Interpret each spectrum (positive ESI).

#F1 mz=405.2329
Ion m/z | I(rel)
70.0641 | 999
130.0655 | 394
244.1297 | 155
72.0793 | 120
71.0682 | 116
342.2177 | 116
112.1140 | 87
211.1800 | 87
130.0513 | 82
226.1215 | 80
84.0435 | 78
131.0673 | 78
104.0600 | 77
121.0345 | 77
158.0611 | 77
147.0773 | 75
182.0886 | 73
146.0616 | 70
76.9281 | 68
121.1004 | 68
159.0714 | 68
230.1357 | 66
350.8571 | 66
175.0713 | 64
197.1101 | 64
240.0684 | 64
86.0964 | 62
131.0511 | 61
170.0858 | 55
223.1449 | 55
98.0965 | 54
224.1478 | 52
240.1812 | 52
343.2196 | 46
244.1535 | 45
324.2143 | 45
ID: Tentative composition C17H33N4O7+. Elutes at 716 s.

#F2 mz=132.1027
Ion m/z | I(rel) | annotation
86.0960 | 999 | C5H12N+ (loss of CH2O2)
69.0690 | 306 | C5H9+ (loss of CH5NO2)
88.0124 | 122 | 
90.9040 | 77 | 
45.0323 | 75 | 
62.9285 | 70 | 
118.9831 | 49 | 
ID: [M+H]+ of C6H13NO2; a weak lead is Leucine, CC(C)CC(N)C(=O)O or something close to it. Class: Carboxylic acids and derivatives. A better scan would help confirm this. Elutes at 716 s.
Chance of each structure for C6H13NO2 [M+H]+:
- Leucine, CC(C)CC(N)C(=O)O 56%
- Isoleucine, CCC(C)C(N)C(=O)O 10%
- other 34%

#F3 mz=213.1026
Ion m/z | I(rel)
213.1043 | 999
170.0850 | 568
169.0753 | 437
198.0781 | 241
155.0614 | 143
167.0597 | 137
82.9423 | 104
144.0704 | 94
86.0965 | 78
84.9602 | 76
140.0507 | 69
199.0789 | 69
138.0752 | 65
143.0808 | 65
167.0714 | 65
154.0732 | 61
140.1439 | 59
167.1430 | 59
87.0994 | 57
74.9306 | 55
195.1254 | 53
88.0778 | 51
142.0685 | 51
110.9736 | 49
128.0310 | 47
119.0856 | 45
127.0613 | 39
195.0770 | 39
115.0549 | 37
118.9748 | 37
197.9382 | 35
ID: Fragments with one fitting formula: 119.0856 C9H11+, 115.0549 C9H7+. No confident formula. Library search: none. Elutes at 718 s.

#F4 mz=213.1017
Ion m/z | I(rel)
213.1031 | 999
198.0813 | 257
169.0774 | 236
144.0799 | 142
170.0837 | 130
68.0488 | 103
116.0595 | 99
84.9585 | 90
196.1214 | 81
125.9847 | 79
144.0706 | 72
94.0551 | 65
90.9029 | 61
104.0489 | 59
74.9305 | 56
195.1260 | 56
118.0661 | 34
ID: Ion C13H13N2O+, likely [M+H]+ of C13H12N2O; structure open. Elutes at 719 s.

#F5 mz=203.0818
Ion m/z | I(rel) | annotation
185.0712 | 999 | C11H9N2O+ (loss of H2O)
203.0816 | 402 | C11H11N2O2+ (precursor)
186.0739 | 167 | 
115.0539 | 47 | C9H7+ (loss of C2H4N2O2)
156.0691 | 45 | 
129.0505 | 42 | 
130.0641 | 39 | 
77.0354 | 37 | 
77.0041 | 36 | 
117.9380 | 36 | 
162.1280 | 35 | 
105.0340 | 33 | 
187.1141 | 33 | 
157.0772 | 29 | 
92.0494 | 27 | 
102.0459 | 27 | 
106.0644 | 27 | 
130.0287 | 27 | 
147.0540 | 25 | 
184.0653 | 24 | 
110.9260 | 15 | 
84.9600 | 14 | 
ID: Tentatively Vasicinone, O=c1c2ccccc2nc2n1CCC2O (C11H10N2O2, [M+H]+). Class: Diazanaphthalenes. Elutes at 720 s.
Chance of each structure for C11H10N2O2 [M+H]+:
- Vasicinone, O=c1c2ccccc2nc2n1CCC2O 64%
- other 36%

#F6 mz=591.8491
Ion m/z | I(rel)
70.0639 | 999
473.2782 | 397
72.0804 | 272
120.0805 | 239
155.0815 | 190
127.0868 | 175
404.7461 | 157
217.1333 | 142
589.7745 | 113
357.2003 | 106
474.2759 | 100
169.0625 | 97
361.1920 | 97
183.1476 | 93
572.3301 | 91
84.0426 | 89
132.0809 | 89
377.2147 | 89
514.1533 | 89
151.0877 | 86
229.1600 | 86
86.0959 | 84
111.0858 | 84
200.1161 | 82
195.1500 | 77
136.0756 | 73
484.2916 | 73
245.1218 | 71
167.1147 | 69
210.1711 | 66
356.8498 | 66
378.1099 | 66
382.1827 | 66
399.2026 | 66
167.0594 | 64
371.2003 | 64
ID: Fragments with one fitting formula: 132.0809 C9H10N+, 127.0868 C6H11N2O+, 120.0805 C8H10N+, 86.0959 C5H12N+, 72.0804 C4H10N+. No confident formula. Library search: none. Elutes at 720 s.

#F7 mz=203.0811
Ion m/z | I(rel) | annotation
185.0716 | 999 | C11H9N2O+ (loss of H2O)
203.0804 | 578 | C11H11N2O2+ (precursor)
186.0752 | 124 | 
84.9582 | 120 | 
77.0377 | 98 | C6H5+ phenyl
168.0665 | 68 | 
131.0492 | 55 | C9H7O+ (loss of C2H4N2O)
78.0399 | 50 | 
105.0455 | 48 | C6H5N2+ (loss of C5H6O2)
175.0883 | 48 | 
103.0378 | 46 | 
113.0407 | 46 | 
155.0836 | 46 | 
131.0692 | 45 | 
117.0563 | 43 | 
130.0635 | 43 | 
132.9885 | 41 | 
155.0600 | 41 | C10H7N2+ (loss of CH4O2)
189.0748 | 38 | 
162.9748 | 36 | 
128.0545 | 32 | 
128.9513 | 29 | 
142.0552 | 29 | 
92.0521 | 23 | 
144.0440 | 21 | 
ID: [M+H]+ of C11H10N2O2, probably Vasicinone, O=c1c2ccccc2nc2n1CCC2O. Class: Diazanaphthalenes. A better scan would help confirm this. Elutes at 721 s.
Chance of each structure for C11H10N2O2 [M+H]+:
- Vasicinone, O=c1c2ccccc2nc2n1CCC2O 83%
- other 17%

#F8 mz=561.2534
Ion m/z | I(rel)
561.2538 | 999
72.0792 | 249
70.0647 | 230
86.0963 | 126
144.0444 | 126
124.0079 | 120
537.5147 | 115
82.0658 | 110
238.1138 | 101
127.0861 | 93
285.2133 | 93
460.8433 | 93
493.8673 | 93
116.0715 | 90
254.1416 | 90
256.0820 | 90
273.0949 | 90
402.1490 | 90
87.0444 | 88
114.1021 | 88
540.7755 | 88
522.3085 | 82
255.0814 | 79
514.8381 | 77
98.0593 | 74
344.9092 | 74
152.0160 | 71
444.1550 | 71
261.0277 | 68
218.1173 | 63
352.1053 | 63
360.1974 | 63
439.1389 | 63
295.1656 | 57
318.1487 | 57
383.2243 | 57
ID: Fragments with one fitting formula: 116.0715 C5H10NO2+, 114.1021 C5H12N3+, 87.0444 C4H7O2+, 86.0963 C5H12N+, 82.0658 C5H8N+, 70.0647 C4H8N+. No confident formula. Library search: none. Elutes at 724 s.

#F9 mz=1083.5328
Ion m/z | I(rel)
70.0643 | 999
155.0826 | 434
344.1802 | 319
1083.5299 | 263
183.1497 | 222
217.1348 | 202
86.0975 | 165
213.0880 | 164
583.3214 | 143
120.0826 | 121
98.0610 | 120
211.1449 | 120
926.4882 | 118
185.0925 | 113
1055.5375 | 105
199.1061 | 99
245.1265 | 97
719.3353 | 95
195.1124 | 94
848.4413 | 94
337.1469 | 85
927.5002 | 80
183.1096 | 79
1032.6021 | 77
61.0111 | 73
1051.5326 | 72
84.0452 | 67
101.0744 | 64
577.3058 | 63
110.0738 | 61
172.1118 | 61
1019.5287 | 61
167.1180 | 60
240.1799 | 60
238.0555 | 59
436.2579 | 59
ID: Neutral losses: CO to 1055.5375. Fragments with one fitting formula: 172.1118 C12H14N+, 98.0610 C5H8NO+, 84.0452 C4H6NO+, 70.0643 C4H8N+. No confident formula. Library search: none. Elutes at 724 s.

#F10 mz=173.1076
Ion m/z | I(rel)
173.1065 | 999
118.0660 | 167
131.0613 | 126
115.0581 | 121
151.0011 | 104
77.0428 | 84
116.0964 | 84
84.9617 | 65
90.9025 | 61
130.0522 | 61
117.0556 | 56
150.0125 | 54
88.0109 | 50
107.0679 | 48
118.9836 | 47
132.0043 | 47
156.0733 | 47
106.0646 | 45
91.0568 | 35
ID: Tentative composition C11H13N2+. Elutes at 726 s.

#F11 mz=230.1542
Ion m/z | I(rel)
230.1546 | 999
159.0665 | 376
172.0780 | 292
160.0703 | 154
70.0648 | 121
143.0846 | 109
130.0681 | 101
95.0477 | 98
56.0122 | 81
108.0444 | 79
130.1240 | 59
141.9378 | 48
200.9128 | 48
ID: Ion C15H20NO+, likely [M+H]+ of C15H19NO; structure open. Elutes at 727 s.

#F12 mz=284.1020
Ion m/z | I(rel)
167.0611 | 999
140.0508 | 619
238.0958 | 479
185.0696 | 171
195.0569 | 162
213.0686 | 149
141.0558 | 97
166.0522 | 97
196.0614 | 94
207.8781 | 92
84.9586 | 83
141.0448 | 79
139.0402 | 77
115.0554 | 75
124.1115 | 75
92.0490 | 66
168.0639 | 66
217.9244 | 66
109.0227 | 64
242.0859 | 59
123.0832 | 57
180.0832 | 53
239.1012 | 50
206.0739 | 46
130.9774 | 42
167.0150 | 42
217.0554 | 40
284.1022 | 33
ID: Composition C15H14N3O3+; not identified further. A better scan would help confirm this. Elutes at 727 s.

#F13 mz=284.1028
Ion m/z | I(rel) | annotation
167.0611 | 999 | C11H7N2+
140.0495 | 570 | C10H6N+
238.0978 | 390 | C14H12N3O+ (loss of CH2O2)
195.0558 | 385 | C12H7N2O+ (loss of C3H7NO2)
213.0652 | 221 | C12H9N2O2+ (loss of C3H5NO)
168.0627 | 128 | 
284.1030 | 83 | C15H14N3O3+ (precursor)
141.0514 | 77 | 
84.0825 | 60 | 
166.0505 | 59 | C8H8NO3+
98.0236 | 50 | C4H4NO2+
159.0496 | 47 | 
185.0810 | 44 | 
239.1012 | 44 | 
193.1886 | 42 | 
220.9963 | 41 | 
247.0592 | 41 | 
113.0388 | 40 | 
114.0325 | 40 | 
142.0465 | 35 | 
110.0737 | 29 | 
214.0709 | 29 | 
185.0683 | 26 | 
225.0904 | 25 | 
112.9683 | 24 | 
105.0681 | 23 | 
125.0630 | 23 | 
141.0028 | 22 | 
238.9041 | 22 | 
239.1994 | 20 | 
ID: Tentatively 2-(9H-pyrido[3,4-b]indole-3-carbonylamino)propanoic acid, CC(NC(=O)c1cc2c(cn1)[nH]c1ccccc12)C(=O)O (C15H13N3O3, [M+H]+). Elutes at 727 s.
Chance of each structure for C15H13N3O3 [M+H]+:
- 2-(9H-pyrido[3,4-b]indole-3-carbonylamino)propanoic acid, CC(NC(=O)c1cc2c(cn1)[nH]c1ccccc12)C(=O)O 62%
- CC(NC(=O)c1nccc2c1[nH]c1ccccc12)C(=O)O (in silico) 5%
- other 33%

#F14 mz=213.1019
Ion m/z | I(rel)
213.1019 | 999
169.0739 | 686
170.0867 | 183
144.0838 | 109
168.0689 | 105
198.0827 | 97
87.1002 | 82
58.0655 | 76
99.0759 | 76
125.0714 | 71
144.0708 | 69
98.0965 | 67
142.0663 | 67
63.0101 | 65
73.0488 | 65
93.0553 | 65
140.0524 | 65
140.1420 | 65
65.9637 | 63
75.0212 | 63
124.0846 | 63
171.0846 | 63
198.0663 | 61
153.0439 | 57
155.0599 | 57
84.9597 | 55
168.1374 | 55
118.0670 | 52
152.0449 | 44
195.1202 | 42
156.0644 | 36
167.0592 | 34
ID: Composition C13H13N2O+; not identified further. Elutes at 730 s.

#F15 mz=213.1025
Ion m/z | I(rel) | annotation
213.1016 | 999 | C13H13N2O+ (precursor)
169.0757 | 610 | C11H9N2+ (loss of C2H4O)
144.0814 | 221 | C10H10N+ (loss of C3H3NO)
170.0852 | 151 | 
198.0782 | 121 | C12H10N2O+•
125.9896 | 96 | 
74.9309 | 89 | 
155.1261 | 77 | 
93.0576 | 70 | C6H7N+•
72.0805 | 65 | 
85.1017 | 65 | 
61.0111 | 63 | 
153.0476 | 63 | 
144.0705 | 61 | 
155.0641 | 61 | 
167.0635 | 60 | 
72.9374 | 58 | 
75.0432 | 54 | 
84.9574 | 54 | 
97.9939 | 54 | 
82.9426 | 51 | 
140.0514 | 49 | 
142.0628 | 47 | 
199.0813 | 42 | 
140.1454 | 37 | 
ID: Tentatively Harmine, COc1ccc2c(c1)[nH]c1c(C)nccc12 (C13H12N2O, [M+H]+). A better scan would help confirm this. Elutes at 731 s.
Chance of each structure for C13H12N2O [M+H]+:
- Harmine, COc1ccc2c(c1)[nH]c1c(C)nccc12 54%
- 6-Methoxyharman, COc1ccc2[nH]c3c(C)nccc3c2c1 14%
- 7-methoxy-1-methyl-5H-pyrido[4,3-b]indole, COc1ccc2c(c1)[nH]c1ccnc(C)c12 4%
- other 28%

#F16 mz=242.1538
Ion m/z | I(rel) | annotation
242.1555 | 999 | C16H20NO+ (precursor)
172.0760 | 564 | C11H10NO+ (loss of C5H10)
130.0654 | 335 | C9H8N+
159.0692 | 326 | 
173.0774 | 135 | 
145.0542 | 87 | 
199.0998 | 69 | C13H13NO+•
200.1427 | 64 | C14H18N+ (loss of C2H2O)
184.0743 | 62 | 
149.0991 | 61 | 
131.0481 | 59 | 
68.0123 | 57 | C3H2NO+
91.0536 | 57 | C7H7+
213.1183 | 55 | 
211.1258 | 45 | 
70.9793 | 39 | 
ID: Composition C16H20NO+; not identified further. A better scan would help confirm this. Elutes at 731 s.

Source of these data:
Organism or sample type: Pseudomonas aeruginosa
Acquired on: timsTOF Pro
Material: bacterial cell pellet
Extract: methanol
Method: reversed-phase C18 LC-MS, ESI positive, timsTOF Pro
Medium: LB medium
Time: grown to OD600 about 2
Strain: isolate ZG316717
Title: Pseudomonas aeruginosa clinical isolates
